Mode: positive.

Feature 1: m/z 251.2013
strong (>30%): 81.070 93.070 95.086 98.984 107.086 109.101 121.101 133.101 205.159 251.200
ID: Likely formula C16H26O2 ([M+H]+, ion C16H27O2+). Estimated probability 0.82. Elutes at 4.6 min.
Peak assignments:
  m/z 81.070 C6H9+ (C10H18O2 lost)
  m/z 93.070 C7H9+ (C9H18O2 lost)
  m/z 95.086 C7H11+ (C9H16O2 lost)
  m/z 107.086 C8H11+ (C8H16O2 lost)
  m/z 109.101 C8H13+ (C8H14O2 lost)
  m/z 205.159 C14H21O+ (C2H6O lost)
  m/z 251.200 precursor

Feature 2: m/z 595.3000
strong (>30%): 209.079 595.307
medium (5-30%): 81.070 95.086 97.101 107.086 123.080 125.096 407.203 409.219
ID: Low-mass fragments fit 107.086 C8H11+, 97.101 C7H13+, 95.086 C7H11+, 81.070 C6H9+. Elutes at 4.7 min.

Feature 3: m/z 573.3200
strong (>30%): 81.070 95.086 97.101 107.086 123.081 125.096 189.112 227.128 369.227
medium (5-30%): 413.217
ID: Ranked ion formulas (unconfirmed): C36H45O6+ (96% of fragment height); C28H49N2O8S+ (100% of fragment height); C31H45N2O8+ (100% of fragment height). If C36H45O6+: peaks explained: 369.227 C20H33O6+, 227.128 C12H19O4+, 189.112 C9H17O4+, 107.086 C8H11+, 97.101 C7H13+, 95.086 C7H11+, 81.070 C6H9+. Elutes at 4.7 min.

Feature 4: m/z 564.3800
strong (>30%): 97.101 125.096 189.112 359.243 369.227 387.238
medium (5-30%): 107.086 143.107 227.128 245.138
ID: Low-mass fragments fit 107.086 C8H11+, 97.101 C7H13+. Elutes at 4.7 min.

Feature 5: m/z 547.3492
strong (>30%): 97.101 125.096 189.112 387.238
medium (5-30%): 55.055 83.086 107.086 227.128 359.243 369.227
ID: Likely formula C28H50O10 ([M+H]+, ion C28H51O10+). Estimated probability 0.84. Elutes at 4.7 min.
Peak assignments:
  m/z 55.055 C4H7+
  m/z 83.086 C6H11+
  m/z 97.101 C7H13+
  m/z 107.086 C8H11+
  m/z 189.112 C9H17O4+
  m/z 227.128 C12H19O4+
  m/z 359.243 C19H35O6+ (C9H16O4 lost)
  m/z 369.227 C20H33O6+ (C8H18O4 lost)
  m/z 387.238 C20H35O7+ (C8H16O3 lost)

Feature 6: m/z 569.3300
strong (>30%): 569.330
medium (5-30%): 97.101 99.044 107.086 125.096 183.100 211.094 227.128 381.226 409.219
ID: Tentative composition C28H50NaO10+. Elutes at 4.7 min.
Peak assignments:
  m/z 97.101 C7H13+
  m/z 99.044 C5H7O2+
  m/z 107.086 C8H11+
  m/z 183.100 C8H16NaO3+
  m/z 211.094 C9H16NaO4+
  m/z 227.128 C12H19O4+
  m/z 409.219 C20H34NaO7+ (C8H16O3 lost)
  m/z 569.330 precursor

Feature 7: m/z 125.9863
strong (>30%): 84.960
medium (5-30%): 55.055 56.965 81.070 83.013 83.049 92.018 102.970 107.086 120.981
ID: No confident match or formula. Elutes at 4.7 min.

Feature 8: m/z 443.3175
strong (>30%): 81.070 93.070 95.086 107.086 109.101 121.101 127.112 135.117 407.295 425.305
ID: The ion is C28H43O4+. This scan alone may not settle the call. Estimated probability 0.93. Elutes at 4.7 min.
Peak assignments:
  m/z 81.070 C6H9+
  m/z 93.070 C7H9+
  m/z 95.086 C7H11+
  m/z 107.086 C8H11+
  m/z 109.101 C8H13+
  m/z 127.112 C8H15O+
  m/z 135.117 C10H15+
  m/z 407.295 C28H39O2+ (2 H2O lost)
  m/z 425.305 C28H41O3+ (H2O lost)

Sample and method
Sample origin: Homo sapiens
Instrument: Q Exactive
Study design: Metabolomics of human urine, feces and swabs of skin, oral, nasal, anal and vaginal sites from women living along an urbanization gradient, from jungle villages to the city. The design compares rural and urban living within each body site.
Extract: ethanol-water (9:1)
Method: C18 positive ESI, Q Exactive
Material: oral cavity
Clinical group: healthy
Data set: Amerindians UrbanizationGradient
